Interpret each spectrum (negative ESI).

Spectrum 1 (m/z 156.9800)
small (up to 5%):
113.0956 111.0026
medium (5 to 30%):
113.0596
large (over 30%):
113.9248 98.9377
Likely inorganic or metal-containing ion. RT = 937 s Energy setting: 21.5.

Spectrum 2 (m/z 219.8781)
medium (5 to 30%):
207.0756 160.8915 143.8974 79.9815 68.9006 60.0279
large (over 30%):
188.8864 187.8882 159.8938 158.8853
Likely inorganic or metal-containing ion. RT = 937 s Energy setting: 21.5.

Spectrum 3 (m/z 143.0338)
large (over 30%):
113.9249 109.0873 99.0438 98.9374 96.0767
Likely inorganic or metal-containing ion. A better scan would help confirm this. The spectrum may be mixed. RT = 937 s Energy setting: 21.5.

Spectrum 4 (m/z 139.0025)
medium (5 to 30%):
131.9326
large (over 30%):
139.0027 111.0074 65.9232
Likely inorganic or metal-containing ion. A better scan would help confirm this. RT = 937 s Energy setting: 21.5.

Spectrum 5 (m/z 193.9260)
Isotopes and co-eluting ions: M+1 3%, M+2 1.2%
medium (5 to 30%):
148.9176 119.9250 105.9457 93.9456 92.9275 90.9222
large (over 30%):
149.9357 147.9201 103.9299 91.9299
Likely inorganic or metal-containing ion. RT = 938 s Energy setting: 21.5.

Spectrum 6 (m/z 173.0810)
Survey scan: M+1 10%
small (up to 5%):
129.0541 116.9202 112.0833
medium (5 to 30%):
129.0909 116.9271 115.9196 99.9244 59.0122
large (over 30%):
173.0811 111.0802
Likely inorganic or metal-containing ion. A better scan would help confirm this. RT = 938 s Energy setting: 21.5.

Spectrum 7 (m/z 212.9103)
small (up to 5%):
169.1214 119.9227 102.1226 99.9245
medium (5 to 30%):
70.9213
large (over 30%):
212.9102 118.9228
Likely inorganic or metal-containing ion. A better scan would help confirm this. RT = 938 s Energy setting: 21.5.

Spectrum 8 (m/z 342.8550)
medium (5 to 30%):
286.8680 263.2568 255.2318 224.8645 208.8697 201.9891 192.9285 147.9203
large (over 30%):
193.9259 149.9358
Likely inorganic or metal-containing ion. RT = 938 s Energy setting: 21.5.

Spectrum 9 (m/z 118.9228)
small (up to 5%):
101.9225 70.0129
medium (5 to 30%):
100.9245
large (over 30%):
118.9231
Likely inorganic or metal-containing ion. The spectrum may be mixed. RT = 939 s Energy setting: 21.5.

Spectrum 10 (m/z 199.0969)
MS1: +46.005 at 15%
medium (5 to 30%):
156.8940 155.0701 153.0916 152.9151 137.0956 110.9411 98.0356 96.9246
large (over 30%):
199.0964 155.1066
Neutral losses: CO2 to 155.1066, CH2O2 to 153.0916. RT = 939 s Energy setting: 21.5.

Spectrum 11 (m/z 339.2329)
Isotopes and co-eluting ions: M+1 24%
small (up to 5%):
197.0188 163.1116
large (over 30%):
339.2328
Composition C23H31O2-; not identified further. A better scan would help confirm this. RT = 939 s Energy setting: 21.5.

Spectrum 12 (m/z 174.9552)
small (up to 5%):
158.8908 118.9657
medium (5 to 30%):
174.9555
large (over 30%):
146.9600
Likely inorganic or metal-containing ion. A better scan would help confirm this. RT = 939 s Energy setting: 21.5.

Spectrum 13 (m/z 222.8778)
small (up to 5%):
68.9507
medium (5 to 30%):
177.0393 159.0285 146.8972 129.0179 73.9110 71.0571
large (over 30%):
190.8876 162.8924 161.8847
Likely inorganic or metal-containing ion. RT = 940 s Energy setting: 21.5.

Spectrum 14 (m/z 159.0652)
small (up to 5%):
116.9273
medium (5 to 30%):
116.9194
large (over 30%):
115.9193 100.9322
Likely inorganic or metal-containing ion. The spectrum may be mixed. RT = 940 s Energy setting: 21.5.

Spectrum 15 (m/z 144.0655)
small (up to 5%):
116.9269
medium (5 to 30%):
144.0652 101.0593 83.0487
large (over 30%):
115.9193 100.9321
Likely inorganic or metal-containing ion. RT = 940 s Energy setting: 21.5.

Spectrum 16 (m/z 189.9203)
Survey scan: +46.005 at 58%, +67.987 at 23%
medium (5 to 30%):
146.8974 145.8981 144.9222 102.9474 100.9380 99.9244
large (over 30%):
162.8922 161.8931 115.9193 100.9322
Likely inorganic or metal-containing ion. RT = 941 s Energy setting: 21.5.

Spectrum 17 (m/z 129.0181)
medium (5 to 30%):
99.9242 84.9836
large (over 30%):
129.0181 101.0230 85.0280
Likely inorganic or metal-containing ion. A better scan would help confirm this. The spectrum may be mixed. RT = 941 s Energy setting: 21.5.

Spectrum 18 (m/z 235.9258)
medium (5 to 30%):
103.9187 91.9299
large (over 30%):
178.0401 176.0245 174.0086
Likely inorganic or metal-containing ion. A better scan would help confirm this. The spectrum may be mixed. RT = 941 s Energy setting: 21.5.

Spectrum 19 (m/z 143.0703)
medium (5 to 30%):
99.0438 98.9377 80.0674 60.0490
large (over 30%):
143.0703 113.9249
Likely inorganic or metal-containing ion. A better scan would help confirm this. The spectrum may be mixed. RT = 941 s Energy setting: 21.5.

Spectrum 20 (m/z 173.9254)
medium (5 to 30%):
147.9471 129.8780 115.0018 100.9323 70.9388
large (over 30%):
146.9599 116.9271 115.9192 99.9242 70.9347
Likely inorganic or metal-containing ion. RT = 941 s Energy setting: 21.5.

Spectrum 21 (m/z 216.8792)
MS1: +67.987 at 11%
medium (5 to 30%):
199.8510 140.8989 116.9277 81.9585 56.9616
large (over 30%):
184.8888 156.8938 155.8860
Likely inorganic or metal-containing ion. RT = 942 s Energy setting: 21.5.

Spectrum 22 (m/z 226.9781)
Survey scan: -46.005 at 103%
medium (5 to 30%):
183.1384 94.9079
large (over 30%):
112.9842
Likely inorganic or metal-containing ion. A better scan would help confirm this. RT = 942 s Energy setting: 21.5.

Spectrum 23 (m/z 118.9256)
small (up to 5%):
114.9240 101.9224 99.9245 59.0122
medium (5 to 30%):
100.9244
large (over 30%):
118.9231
Likely inorganic or metal-containing ion. The spectrum may be mixed. RT = 942 s Energy setting: 21.5.

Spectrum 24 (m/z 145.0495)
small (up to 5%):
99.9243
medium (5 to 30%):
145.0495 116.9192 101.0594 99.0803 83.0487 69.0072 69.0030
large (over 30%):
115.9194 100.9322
Likely inorganic or metal-containing ion. The spectrum may be mixed. RT = 942 s Energy setting: 21.5.

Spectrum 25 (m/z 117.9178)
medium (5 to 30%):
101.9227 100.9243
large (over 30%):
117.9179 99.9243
Likely inorganic or metal-containing ion. A better scan would help confirm this. The spectrum may be mixed. RT = 943 s Energy setting: 21.5.

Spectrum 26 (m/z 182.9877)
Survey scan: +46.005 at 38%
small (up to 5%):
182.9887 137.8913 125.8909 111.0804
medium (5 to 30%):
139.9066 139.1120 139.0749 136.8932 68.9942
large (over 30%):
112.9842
Likely inorganic or metal-containing ion. RT = 943 s Energy setting: 21.5.

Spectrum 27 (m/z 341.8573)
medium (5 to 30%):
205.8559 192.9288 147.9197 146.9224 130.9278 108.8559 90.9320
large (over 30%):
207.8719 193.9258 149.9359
Likely inorganic or metal-containing ion. RT = 943 s Energy setting: 21.5.

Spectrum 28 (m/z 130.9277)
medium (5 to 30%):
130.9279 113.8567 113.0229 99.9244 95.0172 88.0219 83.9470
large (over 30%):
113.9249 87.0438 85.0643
Likely inorganic or metal-containing ion. The spectrum may be mixed. RT = 943 s Energy setting: 21.5.

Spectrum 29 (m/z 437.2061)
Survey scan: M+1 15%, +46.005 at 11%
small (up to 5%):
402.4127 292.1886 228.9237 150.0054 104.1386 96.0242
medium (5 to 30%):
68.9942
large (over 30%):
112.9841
Ion formula probably C23H30N2NaO5-. Another ion of the same compound would help confirm this. RT = 943 s Energy setting: 21.5.

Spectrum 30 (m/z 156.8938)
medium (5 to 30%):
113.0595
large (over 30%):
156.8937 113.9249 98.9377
Likely inorganic or metal-containing ion. The spectrum may be mixed. RT = 944 s Energy setting: 21.5.

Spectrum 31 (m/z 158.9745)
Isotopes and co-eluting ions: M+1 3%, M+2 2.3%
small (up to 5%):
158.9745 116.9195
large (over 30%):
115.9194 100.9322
Likely inorganic or metal-containing ion. RT = 944 s Energy setting: 21.5.

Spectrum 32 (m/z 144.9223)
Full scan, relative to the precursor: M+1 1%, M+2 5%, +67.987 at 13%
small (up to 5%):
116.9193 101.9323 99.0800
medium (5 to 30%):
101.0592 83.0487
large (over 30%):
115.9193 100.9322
Likely inorganic or metal-containing ion. RT = 944 s Energy setting: 21.5.

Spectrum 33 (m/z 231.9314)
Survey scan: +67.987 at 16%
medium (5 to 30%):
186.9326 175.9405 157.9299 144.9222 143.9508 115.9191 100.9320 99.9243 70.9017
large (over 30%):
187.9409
Likely inorganic or metal-containing ion. RT = 944 s Energy setting: 21.5.

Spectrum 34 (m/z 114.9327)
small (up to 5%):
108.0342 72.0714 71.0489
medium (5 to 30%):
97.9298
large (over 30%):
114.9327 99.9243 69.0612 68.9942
Likely inorganic or metal-containing ion. A better scan would help confirm this. The spectrum may be mixed. RT = 944 s Energy setting: 21.5.

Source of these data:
Organism: Solanum lycopersicum
MS platform: Thermo Q Exactive Plus Orbitrap
Study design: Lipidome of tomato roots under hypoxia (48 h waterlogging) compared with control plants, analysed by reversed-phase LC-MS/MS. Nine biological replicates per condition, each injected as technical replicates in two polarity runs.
This injection: treatment: hypoxia (48 h waterlogging); method: C30 reversed phase, negative mode; strain: Moneymaker; extract: isopropanol/chloroform/methanol lipid extraction; material: roots
Title: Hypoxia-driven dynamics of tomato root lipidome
